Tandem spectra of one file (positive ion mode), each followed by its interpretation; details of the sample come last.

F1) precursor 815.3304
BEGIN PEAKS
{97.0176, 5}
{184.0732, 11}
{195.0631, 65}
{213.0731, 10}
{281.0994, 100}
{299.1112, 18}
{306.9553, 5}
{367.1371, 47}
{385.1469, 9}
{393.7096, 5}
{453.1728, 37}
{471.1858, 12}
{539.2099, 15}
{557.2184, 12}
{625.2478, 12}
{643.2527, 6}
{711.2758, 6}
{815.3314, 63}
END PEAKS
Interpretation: Ion formula C36H56NaO19+; adduct and structure open. Likely class: Carboxylic acids and derivatives. Retention time: 9.3 min.
Annotated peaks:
  m/z 815.3314 precursor
  m/z 625.2478 C28H42NaO14+
  m/z 539.2099 C24H36NaO12+
  m/z 385.1469 C16H26NaO9+
  m/z 367.1371 C16H24NaO8+
  m/z 306.9553 C6H4NaO13+
  m/z 299.1112 C12H20NaO7+
  m/z 213.0731 C8H14NaO5+
  m/z 195.0631 C8H12NaO4+
  m/z 184.0732 C9H12O4+•

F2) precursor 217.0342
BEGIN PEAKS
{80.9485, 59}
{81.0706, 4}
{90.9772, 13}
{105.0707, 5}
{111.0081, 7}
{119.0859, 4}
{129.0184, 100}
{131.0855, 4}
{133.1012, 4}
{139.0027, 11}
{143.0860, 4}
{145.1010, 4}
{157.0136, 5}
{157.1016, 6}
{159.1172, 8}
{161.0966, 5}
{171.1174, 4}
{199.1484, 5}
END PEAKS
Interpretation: Ion C8H9O7+, likely [M+H]+ of C8H8O7; structure open. Retention time: 10.6 min.
Annotated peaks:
  m/z 157.0136 C6H5O5+ loss of C2H4O2
  m/z 129.0184 C5H5O4+ loss of C3H4O3
  m/z 111.0081 C5H3O3+

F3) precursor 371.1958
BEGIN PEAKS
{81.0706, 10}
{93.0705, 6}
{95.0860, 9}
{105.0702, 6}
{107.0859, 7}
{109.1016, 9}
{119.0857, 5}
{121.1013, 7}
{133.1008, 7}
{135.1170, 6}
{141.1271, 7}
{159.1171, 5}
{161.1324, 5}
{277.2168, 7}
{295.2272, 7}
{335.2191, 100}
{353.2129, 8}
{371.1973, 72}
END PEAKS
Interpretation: Low-mass fragments fit 161.1324 C12H17+, 135.1170 C10H15+, 121.1013 C9H13+, 119.0857 C9H11+, 109.1016 C8H13+, 107.0859 C8H11+, 105.0702 C8H9+, 95.0860 C7H11+, 93.0705 C7H9+, 81.0706 C6H9+. Retention time: 9.9 min.

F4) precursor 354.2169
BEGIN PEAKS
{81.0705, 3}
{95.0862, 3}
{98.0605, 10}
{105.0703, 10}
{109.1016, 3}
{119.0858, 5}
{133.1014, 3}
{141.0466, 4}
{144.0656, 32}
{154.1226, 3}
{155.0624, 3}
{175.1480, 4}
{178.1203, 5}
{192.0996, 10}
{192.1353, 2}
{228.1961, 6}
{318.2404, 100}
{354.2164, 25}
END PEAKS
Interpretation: Neutral losses: HCl to 318.2404. Low-mass fragments fit 144.0656 C6H10NO3+, 119.0858 C9H11+, 105.0703 C8H9+, 98.0605 C5H8NO+. Retention time: 10.2 min.

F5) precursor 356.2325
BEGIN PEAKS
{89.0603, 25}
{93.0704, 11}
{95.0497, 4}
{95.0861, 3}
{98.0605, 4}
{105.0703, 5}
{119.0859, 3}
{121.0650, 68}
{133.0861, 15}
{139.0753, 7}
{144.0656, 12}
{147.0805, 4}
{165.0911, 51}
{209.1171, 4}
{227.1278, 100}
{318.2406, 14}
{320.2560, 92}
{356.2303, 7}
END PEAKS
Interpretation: Neutral losses: HCl to 320.2560. Low-mass fragments fit 144.0656 C6H10NO3+, 133.0861 C6H13O3+, 121.0650 C8H9O+, 93.0704 C7H9+, 89.0603 C4H9O2+. Commonly read as 133.0861 (polyethylene glycol unit), 89.0603 (polyethylene glycol unit), though other structures fit. Retention time: 10.2 min.

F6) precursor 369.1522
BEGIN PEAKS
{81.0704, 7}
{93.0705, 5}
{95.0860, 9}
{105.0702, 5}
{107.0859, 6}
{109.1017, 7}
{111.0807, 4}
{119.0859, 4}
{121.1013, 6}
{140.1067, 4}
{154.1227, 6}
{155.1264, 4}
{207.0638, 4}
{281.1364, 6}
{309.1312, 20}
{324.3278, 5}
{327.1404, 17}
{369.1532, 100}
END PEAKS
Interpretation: Ion C16H26NaO8+, likely [M+Na]+ of C16H26O8; structure open. Retention time: 9.3 min.
Annotated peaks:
  m/z 369.1532 precursor
  m/z 309.1312 C14H22NaO6+ loss of C2H4O2
  m/z 281.1364 C13H22NaO5+ loss of C3H4O3
  m/z 207.0638 C9H12NaO4+
  m/z 121.1013 C9H13+
  m/z 119.0859 C9H11+
  m/z 111.0807 C7H11O+
  m/z 109.1017 C8H13+
  m/z 107.0859 C8H11+
  m/z 105.0702 C8H9+
  m/z 95.0860 C7H11+
  m/z 93.0705 C7H9+
  m/z 81.0704 C6H9+

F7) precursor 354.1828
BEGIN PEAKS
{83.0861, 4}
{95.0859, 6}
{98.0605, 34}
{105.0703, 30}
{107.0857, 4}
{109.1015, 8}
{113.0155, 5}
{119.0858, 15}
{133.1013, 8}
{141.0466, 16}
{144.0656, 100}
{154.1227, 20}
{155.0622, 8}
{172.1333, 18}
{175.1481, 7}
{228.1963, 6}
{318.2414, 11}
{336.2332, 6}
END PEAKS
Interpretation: Tentatively Makalikone ester, C=C(CC=CC=CCl)CC(OC(=O)C1CCC(=O)N1C)C(C)(C)C or a related isomer (C19H28ClNO3, [M+H]+). Retention time: 10.1 min.
Annotated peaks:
  m/z 228.1963 C13H26NO2+
  m/z 175.1481 C13H19+
  m/z 172.1333 C9H18NO2+
  m/z 155.0622 C9H12Cl+
  m/z 154.1227 C9H16NO+
  m/z 144.0656 C6H10NO3+
  m/z 141.0466 C8H10Cl+
  m/z 133.1013 C10H13+
  m/z 119.0858 C9H11+
  m/z 113.0155 C6H6Cl+
  m/z 109.1015 C8H13+
  m/z 107.0857 C8H11+
  m/z 105.0703 C8H9+
  m/z 98.0605 C5H8NO+
  m/z 95.0859 C7H11+
  m/z 83.0861 C6H11+
Structure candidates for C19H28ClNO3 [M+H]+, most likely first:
  Makalikone ester, C=C(CC=CC=CCl)CC(OC(=O)C1CCC(=O)N1C)C(C)(C)C 28%
  something else 72%

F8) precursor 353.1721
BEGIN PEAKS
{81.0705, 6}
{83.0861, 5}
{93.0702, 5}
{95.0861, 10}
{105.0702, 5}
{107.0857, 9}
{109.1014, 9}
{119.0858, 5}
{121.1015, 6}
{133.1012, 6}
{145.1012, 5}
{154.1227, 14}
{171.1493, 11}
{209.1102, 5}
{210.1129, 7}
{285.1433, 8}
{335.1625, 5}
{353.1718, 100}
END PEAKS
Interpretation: Ion formula probably C20H26NaO4+. Retention time: 9.8 min.
Annotated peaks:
  m/z 353.1718 precursor
  m/z 335.1625 C20H24NaO3+ loss of H2O
  m/z 145.1012 C11H13+
  m/z 133.1012 C10H13+
  m/z 121.1015 C9H13+
  m/z 119.0858 C9H11+
  m/z 109.1014 C8H13+
  m/z 107.0857 C8H11+
  m/z 105.0702 C8H9+
  m/z 95.0861 C7H11+
  m/z 93.0702 C7H9+
  m/z 83.0861 C6H11+
  m/z 81.0705 C6H9+

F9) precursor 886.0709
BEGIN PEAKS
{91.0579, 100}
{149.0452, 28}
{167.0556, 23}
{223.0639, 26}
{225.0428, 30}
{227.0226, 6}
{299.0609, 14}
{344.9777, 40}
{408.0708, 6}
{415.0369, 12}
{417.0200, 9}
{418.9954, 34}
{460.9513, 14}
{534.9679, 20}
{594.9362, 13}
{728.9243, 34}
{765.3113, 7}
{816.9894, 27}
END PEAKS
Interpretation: Low-mass fragments fit 149.0452 C5H9O5+. Retention time: 11.0 min.

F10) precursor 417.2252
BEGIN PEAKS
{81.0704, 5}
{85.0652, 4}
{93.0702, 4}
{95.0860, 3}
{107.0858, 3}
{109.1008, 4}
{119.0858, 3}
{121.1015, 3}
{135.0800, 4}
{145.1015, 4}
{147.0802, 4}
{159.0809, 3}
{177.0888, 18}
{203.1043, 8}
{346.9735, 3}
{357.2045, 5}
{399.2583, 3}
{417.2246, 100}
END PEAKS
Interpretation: Ion formula probably C22H34NaO6+. Retention time: 9.2 min.
Annotated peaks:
  m/z 417.2246 precursor
  m/z 357.2045 C20H30NaO4+ loss of C2H4O2
  m/z 203.1043 C11H16NaO2+
  m/z 177.0888 C9H14NaO2+
  m/z 159.0809 C11H11O+
  m/z 147.0802 C10H11O+
  m/z 145.1015 C11H13+
  m/z 135.0800 C9H11O+
  m/z 121.1015 C9H13+
  m/z 119.0858 C9H11+
  m/z 109.1008 C8H13+
  m/z 107.0858 C8H11+
  m/z 95.0860 C7H11+
  m/z 93.0702 C7H9+
  m/z 85.0652 C5H9O+
  m/z 81.0704 C6H9+

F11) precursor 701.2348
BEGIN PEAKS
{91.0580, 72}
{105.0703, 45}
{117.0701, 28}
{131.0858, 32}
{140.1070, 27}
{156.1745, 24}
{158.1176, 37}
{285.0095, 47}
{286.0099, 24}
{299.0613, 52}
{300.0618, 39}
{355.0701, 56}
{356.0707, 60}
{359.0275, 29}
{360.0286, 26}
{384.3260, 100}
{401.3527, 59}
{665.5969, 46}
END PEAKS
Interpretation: Low-mass fragments fit 158.1176 C8H16NO2+, 140.1070 C8H14NO+, 131.0858 C10H11+, 117.0701 C9H9+, 105.0703 C8H9+. Retention time: 12.0 min.

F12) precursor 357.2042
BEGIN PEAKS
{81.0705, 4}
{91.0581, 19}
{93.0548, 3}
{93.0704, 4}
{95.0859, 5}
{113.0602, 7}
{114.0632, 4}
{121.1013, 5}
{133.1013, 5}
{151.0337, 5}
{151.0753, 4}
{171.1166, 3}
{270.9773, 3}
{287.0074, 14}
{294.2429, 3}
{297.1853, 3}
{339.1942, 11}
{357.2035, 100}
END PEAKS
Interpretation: Neutral losses: H2O to 339.1942. Low-mass fragments fit 133.1013 C10H13+, 121.1013 C9H13+, 113.0602 C6H9O2+, 95.0859 C7H11+, 93.0704 C7H9+, 93.0548 C3H9O3+, 81.0705 C6H9+. Retention time: 9.4 min.

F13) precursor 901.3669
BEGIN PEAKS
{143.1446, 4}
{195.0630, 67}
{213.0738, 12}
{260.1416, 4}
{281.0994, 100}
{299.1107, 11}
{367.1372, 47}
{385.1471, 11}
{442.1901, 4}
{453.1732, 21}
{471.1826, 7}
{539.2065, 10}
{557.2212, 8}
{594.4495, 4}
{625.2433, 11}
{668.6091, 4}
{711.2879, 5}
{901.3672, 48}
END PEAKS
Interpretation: [M+Na]+ of C40H62O21, probably CC(O)CC(=O)OC(C)CC(=O)OC(C)CC(=O)OC(C)CC(=O)OC(C)CC(=O)OC(C)CC(=O)OC(C)CC(=O)OC(C)CC(=O)OC(C)CC(=O)OC(C)CC(=O)O. Likely class: Carboxylic acids and derivatives. Retention time: 9.6 min.
Annotated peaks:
  m/z 901.3672 precursor
  m/z 557.2212 C24H38NaO13+
  m/z 471.1826 C29H27O6+
  m/z 453.1732 C20H30NaO10+
  m/z 385.1471 C16H26NaO9+
  m/z 367.1372 C16H24NaO8+
  m/z 299.1107 C12H20NaO7+
  m/z 281.0994 C12H18NaO6+
  m/z 213.0738 C8H14NaO5+
  m/z 195.0630 C8H12NaO4+
Structure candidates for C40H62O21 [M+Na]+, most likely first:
  CC(O)CC(=O)OC(C)CC(=O)OC(C)CC(=O)OC(C)CC(=O)OC(C)CC(=O)OC(C)CC(=O)OC(C)CC(=O)OC(C)CC(=O)OC(C)CC(=O)OC(C)CC(=O)O 76%
  something else 24%

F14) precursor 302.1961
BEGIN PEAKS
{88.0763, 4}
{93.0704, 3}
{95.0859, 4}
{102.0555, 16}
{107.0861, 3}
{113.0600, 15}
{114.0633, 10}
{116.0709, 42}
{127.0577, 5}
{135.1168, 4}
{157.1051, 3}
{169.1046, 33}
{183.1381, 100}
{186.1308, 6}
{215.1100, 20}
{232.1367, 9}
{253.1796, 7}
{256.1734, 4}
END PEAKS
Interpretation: Ion C15H28NO5+, likely [M+H]+ of C15H27NO5; structure open. Retention time: 9.2 min.
Annotated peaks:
  m/z 183.1381 C11H19O2+
  m/z 116.0709 C5H10NO2+
  m/z 113.0600 C6H9O2+
  m/z 102.0555 C4H8NO2+
  m/z 88.0763 C4H10NO+

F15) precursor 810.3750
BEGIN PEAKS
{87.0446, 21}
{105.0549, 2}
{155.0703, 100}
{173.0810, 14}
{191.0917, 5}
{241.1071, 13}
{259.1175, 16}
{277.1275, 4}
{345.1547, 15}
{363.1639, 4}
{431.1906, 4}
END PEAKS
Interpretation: [M+NH4]+ of C36H56O19, probably CC(O)CC(=O)OC(C)CC(=O)OC(C)CC(=O)OC(C)CC(=O)OC(C)CC(=O)OC(C)CC(=O)OC(C)CC(=O)OC(C)CC(=O)OC(C)CC(=O)O. Likely class: Carboxylic acids and derivatives. Retention time: 9.3 min.
Annotated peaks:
  m/z 345.1547 C16H25O8+
  m/z 259.1175 C12H19O6+
  m/z 241.1071 C12H17O5+
  m/z 191.0917 C8H15O5+
  m/z 173.0810 C8H13O4+
  m/z 155.0703 C8H11O3+
  m/z 87.0446 C4H7O2+
Structure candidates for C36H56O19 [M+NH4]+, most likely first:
  CC(O)CC(=O)OC(C)CC(=O)OC(C)CC(=O)OC(C)CC(=O)OC(C)CC(=O)OC(C)CC(=O)OC(C)CC(=O)OC(C)CC(=O)OC(C)CC(=O)O 75%
  something else 25%

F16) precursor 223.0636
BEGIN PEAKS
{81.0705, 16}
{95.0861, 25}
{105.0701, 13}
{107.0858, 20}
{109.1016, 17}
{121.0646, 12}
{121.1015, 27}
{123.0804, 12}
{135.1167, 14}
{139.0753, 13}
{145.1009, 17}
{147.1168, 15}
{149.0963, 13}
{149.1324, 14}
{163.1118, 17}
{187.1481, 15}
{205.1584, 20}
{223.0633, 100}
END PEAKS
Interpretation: Low-mass fragments fit 107.0858 C8H11+, 105.0701 C8H9+, 95.0861 C7H11+, 81.0705 C6H9+. Retention time: 9.7 min.

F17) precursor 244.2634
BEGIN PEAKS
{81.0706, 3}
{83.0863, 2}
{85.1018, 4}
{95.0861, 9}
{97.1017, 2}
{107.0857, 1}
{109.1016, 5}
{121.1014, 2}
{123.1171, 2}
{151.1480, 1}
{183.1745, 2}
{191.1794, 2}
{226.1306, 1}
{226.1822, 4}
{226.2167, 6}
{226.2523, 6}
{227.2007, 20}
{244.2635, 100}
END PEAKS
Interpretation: Ion formula probably C15H34NO+. Retention time: 9.6 min.

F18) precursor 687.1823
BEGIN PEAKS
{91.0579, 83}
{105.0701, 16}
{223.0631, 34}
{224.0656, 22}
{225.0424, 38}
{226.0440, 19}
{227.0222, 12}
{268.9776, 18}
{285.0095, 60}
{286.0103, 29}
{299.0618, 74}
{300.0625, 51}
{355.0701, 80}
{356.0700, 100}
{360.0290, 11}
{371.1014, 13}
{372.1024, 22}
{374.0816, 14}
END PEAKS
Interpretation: Likely siloxane background ion. Retention time: 12.9 min.

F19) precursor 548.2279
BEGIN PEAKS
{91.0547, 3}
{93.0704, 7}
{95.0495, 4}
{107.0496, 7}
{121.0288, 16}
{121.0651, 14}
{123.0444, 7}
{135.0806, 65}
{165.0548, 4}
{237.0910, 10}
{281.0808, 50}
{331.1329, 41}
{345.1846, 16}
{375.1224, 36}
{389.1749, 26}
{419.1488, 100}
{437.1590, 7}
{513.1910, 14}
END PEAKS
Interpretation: Ion C31H34NO8+, likely [M+NH4]+ of C31H30O8; structure open. Retention time: 9.6 min.
Annotated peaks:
  m/z 513.1910 C31H29O7+ loss of H2O + NH3
  m/z 419.1488 C25H23O6+
  m/z 389.1749 C25H25O4+
  m/z 331.1329 C22H19O3+
  m/z 281.0808 C17H13O4+
  m/z 237.0910 C16H13O2+
  m/z 135.0806 C9H11O+
  m/z 123.0444 C7H7O2+
  m/z 121.0651 C8H9O+
  m/z 121.0288 C7H5O2+
  m/z 107.0496 C7H7O+
  m/z 93.0704 C7H9+

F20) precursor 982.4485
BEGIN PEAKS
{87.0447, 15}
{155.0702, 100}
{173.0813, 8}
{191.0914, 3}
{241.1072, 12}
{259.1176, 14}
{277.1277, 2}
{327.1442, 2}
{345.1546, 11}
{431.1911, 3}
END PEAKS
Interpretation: Ion C44H72NO23+, likely [M+NH4]+ of C44H68O23; structure open. Retention time: 9.7 min.
Annotated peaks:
  m/z 345.1546 C16H25O8+
  m/z 259.1176 C12H19O6+
  m/z 241.1072 C12H17O5+
  m/z 173.0813 C8H13O4+
  m/z 155.0702 C8H11O3+
  m/z 87.0447 C4H7O2+
Structure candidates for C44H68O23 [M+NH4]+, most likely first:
  CC(O)CC(=O)OC(C)CC(=O)OC(C)CC(=O)OC(C)CC(=O)OC(C)CC(=O)OC(C)CC(=O)OC(C)CC(=O)OC(C)CC(=O)OC(C)CC(=O)OC(C)CC(=O)OC(C)CC(=O)O (in silico) 20%
  something else 80%

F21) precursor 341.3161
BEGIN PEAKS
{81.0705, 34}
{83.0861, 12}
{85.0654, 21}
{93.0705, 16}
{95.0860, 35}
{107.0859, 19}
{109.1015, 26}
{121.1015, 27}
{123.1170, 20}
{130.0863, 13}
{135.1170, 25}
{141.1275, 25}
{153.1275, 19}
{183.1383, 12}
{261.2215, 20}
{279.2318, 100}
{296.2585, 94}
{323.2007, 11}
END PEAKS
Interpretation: Tentative formulas, best first: C20H41N2O2+, score 0.55. Top candidate: [M+H]+ of C20H40N2O2. Under C20H41N2O2+: assigned ions: 296.2585 C18H34NO2+, 183.1383 C11H19O2+, 153.1275 C10H17O+, 141.1275 C9H17O+, 135.1170 C10H15+, 130.0863 C6H12NO2+, 123.1170 C9H15+, 121.1015 C9H13+, 109.1015 C8H13+, 107.0859 C8H11+, 95.0860 C7H11+, 93.0705 C7H9+, 85.0654 C5H9O+, 83.0861 C6H11+, 81.0705 C6H9+. Neutral losses: C2H7N to 296.2585. Retention time: 10.1 min.

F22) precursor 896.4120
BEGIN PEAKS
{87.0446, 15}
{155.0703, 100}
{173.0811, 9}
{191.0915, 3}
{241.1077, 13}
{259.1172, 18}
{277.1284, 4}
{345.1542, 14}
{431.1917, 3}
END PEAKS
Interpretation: [M+NH4]+ of C40H62O21, probably CC(O)CC(=O)OC(C)CC(=O)OC(C)CC(=O)OC(C)CC(=O)OC(C)CC(=O)OC(C)CC(=O)OC(C)CC(=O)OC(C)CC(=O)OC(C)CC(=O)OC(C)CC(=O)O. Likely class: Carboxylic acids and derivatives. Retention time: 9.7 min.
Annotated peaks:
  m/z 241.1077 C12H17O5+
  m/z 173.0811 C8H13O4+
  m/z 155.0703 C8H11O3+
  m/z 87.0446 C4H7O2+
Structure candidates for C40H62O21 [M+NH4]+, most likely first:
  CC(O)CC(=O)OC(C)CC(=O)OC(C)CC(=O)OC(C)CC(=O)OC(C)CC(=O)OC(C)CC(=O)OC(C)CC(=O)OC(C)CC(=O)OC(C)CC(=O)OC(C)CC(=O)O 71%
  something else 29%

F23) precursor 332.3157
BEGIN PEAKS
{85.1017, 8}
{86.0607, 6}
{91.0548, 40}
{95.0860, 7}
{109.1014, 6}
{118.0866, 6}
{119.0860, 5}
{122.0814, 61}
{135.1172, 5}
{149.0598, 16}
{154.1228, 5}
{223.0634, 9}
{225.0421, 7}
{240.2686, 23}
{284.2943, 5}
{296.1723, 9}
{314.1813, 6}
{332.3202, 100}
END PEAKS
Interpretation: Tentative formulas, best first: C19H42NO3+, score 0.80. Under C19H42NO3+: main product ions: 240.2686 C16H34N+, 154.1228 C9H16NO+, 135.1172 C10H15+, 122.0814 C4H12NO3+, 119.0860 C9H11+, 118.0866 C5H12NO2+, 109.1014 C8H13+, 95.0860 C7H11+, 91.0548 C7H7+, 86.0607 C4H8NO+, 85.1017 C6H13+. Retention time: 9.7 min.

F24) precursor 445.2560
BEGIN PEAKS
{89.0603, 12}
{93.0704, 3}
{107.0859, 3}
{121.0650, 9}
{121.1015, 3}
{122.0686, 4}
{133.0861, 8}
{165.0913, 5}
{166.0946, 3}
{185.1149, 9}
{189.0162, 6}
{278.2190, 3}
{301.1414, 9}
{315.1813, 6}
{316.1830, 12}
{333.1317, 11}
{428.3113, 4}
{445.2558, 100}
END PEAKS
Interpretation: Ion C24H38NaO6+, likely [M+Na]+ of C24H38O6; structure open. Retention time: 10.2 min.
Annotated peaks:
  m/z 445.2558 precursor
  m/z 333.1317 C16H22NaO6+
  m/z 315.1813 C16H27O6+
  m/z 301.1414 C16H22NaO4+
  m/z 189.0162 C8H6NaO4+
  m/z 185.1149 C8H18NaO3+
  m/z 165.0913 C10H13O2+
  m/z 121.1015 C9H13+
  m/z 121.0650 C8H9O+
  m/z 107.0859 C8H11+
  m/z 93.0704 C7H9+

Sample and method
Source given for the study: environmental samples
Instrument: Q Exactive
Preparation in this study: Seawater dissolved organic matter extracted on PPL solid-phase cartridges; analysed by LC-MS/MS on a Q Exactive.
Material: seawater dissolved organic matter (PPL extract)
Setting: coastal survey (MBHUI)
Extract: PPL solid phase extraction
Dataset: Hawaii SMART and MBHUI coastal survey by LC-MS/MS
